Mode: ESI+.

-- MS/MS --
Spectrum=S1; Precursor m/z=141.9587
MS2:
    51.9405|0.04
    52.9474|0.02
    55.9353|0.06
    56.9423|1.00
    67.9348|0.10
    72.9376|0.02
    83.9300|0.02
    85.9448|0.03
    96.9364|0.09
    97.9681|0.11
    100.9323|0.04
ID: Likely inorganic or metal-containing ion.

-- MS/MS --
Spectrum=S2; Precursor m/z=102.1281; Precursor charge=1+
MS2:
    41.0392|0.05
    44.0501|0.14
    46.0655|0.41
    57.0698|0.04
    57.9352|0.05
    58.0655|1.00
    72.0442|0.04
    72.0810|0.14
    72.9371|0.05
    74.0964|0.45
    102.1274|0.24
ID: Likely Triethylamine, CCN(CC)CC (C6H15N, [M+H]+).
Possible structures for C6H15N [M+H]+ (probability): Triethylamine, CCN(CC)CC, p=0.80; none of these, p=0.20
Fragment ions: m/z 41.0392 C3H5+; m/z 44.0501 C2H6N+; m/z 46.0655 C2H8N+; m/z 58.0655 C3H8N+; m/z 72.0810 C4H10N+; m/z 74.0964 C4H12N+; m/z 102.1274 C6H16N+ precursor

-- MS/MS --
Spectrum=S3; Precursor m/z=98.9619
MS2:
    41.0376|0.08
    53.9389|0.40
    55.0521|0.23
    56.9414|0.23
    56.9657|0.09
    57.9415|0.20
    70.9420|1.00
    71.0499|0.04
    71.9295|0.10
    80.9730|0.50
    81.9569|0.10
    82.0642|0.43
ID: Likely inorganic or metal-containing ion.

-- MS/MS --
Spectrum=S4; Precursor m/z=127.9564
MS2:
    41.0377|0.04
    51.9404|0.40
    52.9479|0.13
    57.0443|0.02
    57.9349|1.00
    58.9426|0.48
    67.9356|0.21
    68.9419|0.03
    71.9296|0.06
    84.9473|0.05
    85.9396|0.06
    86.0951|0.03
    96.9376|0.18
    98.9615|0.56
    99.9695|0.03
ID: Likely inorganic or metal-containing ion.

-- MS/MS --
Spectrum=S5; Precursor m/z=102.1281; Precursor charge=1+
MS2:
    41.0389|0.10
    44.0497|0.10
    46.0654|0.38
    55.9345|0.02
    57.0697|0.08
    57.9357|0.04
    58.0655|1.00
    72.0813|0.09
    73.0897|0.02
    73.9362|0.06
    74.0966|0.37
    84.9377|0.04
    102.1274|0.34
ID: Likely Triethylamine, CCN(CC)CC (C6H15N, [M+H]+).
Possible structures for C6H15N [M+H]+ (probability): Triethylamine, CCN(CC)CC, p=0.80; none of these, p=0.20
Fragment ions: m/z 41.0389 C3H5+; m/z 44.0497 C2H6N+; m/z 46.0654 C2H8N+; m/z 57.0697 C4H9+; m/z 58.0655 C3H8N+; m/z 72.0813 C4H10N+; m/z 74.0966 C4H12N+; m/z 102.1274 C6H16N+ precursor

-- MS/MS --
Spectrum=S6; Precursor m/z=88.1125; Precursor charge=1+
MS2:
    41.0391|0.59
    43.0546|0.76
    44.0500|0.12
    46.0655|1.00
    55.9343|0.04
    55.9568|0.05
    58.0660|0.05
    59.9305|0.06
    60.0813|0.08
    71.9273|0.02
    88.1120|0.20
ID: Ion C5H14N+, likely [M+H]+ of C5H13N; structure open.
Possible structures for C5H13N [M+H]+ (probability): N-ethylpropan-1-amine, CCCNCC, p=0.16; N,N-dimethylpropan-1-amine, CCCN(C)C, p=0.08; N-ethylpropan-2-amine, CCNC(C)C, p=0.04; methanidyl-methyl-propan-2-ylazanium, [CH2-][NH+](C)C(C)C, p=0.03; none of these, p=0.69
Fragment ions: m/z 41.0391 C3H5+; m/z 43.0546 C3H7+; m/z 44.0500 C2H6N+; m/z 46.0655 C2H8N+; m/z 58.0660 C3H8N+; m/z 60.0813 C3H10N+; m/z 88.1120 C5H14N+ precursor

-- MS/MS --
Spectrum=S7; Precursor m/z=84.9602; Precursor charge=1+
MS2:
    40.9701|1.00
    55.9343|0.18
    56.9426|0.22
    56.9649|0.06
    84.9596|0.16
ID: Likely inorganic or metal-containing ion.

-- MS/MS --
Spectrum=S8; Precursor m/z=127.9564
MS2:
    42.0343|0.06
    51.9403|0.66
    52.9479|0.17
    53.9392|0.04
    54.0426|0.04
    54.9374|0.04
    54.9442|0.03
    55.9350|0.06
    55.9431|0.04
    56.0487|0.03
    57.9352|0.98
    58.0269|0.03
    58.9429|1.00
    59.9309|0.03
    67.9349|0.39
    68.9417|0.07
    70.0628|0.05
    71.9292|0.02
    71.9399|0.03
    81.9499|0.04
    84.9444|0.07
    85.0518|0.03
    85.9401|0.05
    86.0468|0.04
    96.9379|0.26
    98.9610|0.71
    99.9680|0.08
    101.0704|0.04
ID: Likely inorganic or metal-containing ion.

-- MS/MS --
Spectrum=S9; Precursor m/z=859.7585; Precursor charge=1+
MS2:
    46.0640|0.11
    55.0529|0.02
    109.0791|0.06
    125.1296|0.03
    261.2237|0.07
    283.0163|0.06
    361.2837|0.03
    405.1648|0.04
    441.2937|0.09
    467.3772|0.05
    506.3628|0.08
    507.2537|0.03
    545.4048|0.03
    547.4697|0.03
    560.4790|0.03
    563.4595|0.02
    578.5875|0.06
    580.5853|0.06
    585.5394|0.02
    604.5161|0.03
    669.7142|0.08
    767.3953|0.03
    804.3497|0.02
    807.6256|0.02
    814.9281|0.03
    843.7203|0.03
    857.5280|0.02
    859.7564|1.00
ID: Ion formula probably C54H100NO6+. What was isolated is the M+1 isotope of that ion.

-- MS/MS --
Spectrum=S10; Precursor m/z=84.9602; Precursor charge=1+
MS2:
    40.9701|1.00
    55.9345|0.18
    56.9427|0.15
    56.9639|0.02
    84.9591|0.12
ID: Likely inorganic or metal-containing ion.

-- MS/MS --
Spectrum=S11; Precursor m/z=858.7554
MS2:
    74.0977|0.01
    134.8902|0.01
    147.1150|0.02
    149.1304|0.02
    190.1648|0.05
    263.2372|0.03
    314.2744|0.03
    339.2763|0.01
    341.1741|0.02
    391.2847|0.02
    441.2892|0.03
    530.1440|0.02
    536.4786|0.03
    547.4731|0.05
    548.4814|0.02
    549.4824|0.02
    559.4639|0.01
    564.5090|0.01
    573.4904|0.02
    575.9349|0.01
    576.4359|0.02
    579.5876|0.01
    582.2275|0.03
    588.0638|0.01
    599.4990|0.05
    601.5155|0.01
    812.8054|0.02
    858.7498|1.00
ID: Ion formula probably C54H100NO6+.

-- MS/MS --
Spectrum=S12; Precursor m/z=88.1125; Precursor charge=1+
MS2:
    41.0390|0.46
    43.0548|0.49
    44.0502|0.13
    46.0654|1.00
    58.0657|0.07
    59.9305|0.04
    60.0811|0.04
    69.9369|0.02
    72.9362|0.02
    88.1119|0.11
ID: Ion C5H14N+, likely [M+H]+ of C5H13N; structure open.
Possible structures for C5H13N [M+H]+ (probability): N-ethylpropan-1-amine, CCCNCC, p=0.16; N,N-dimethylpropan-1-amine, CCCN(C)C, p=0.08; N-ethylpropan-2-amine, CCNC(C)C, p=0.04; methanidyl-methyl-propan-2-ylazanium, [CH2-][NH+](C)C(C)C, p=0.03; none of these, p=0.69
Fragment ions: m/z 41.0390 C3H5+; m/z 43.0548 C3H7+; m/z 44.0502 C2H6N+; m/z 46.0654 C2H8N+; m/z 58.0657 C3H8N+; m/z 60.0811 C3H10N+; m/z 88.1119 C5H14N+ precursor

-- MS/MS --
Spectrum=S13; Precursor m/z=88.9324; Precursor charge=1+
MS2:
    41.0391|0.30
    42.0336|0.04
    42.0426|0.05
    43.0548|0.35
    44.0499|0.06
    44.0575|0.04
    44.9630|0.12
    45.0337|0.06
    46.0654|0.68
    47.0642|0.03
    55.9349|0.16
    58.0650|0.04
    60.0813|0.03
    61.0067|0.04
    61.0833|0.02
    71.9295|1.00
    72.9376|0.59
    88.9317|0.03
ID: Reads as iron adduct ion (FeHO2+).

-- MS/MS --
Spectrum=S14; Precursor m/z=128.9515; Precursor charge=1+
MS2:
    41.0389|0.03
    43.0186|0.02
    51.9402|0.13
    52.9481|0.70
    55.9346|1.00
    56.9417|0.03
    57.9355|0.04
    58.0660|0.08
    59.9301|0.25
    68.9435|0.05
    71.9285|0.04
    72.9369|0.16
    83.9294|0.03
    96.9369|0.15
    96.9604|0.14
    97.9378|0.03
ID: Likely inorganic or metal-containing ion.

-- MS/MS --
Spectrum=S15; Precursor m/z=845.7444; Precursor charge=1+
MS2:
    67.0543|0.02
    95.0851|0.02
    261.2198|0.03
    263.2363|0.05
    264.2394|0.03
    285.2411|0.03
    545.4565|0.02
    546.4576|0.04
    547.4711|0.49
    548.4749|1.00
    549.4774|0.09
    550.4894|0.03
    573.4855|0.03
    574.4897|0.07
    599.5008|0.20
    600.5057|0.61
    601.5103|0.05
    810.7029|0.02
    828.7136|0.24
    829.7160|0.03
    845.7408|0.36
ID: The ion is C53H98NO6+. What was isolated is the M+1 isotope of that ion.

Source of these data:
Sample origin: Homo sapiens
Mass spectrometer: 6545 Q-TOF LC/MS
Dose: 50 uL injection
Study: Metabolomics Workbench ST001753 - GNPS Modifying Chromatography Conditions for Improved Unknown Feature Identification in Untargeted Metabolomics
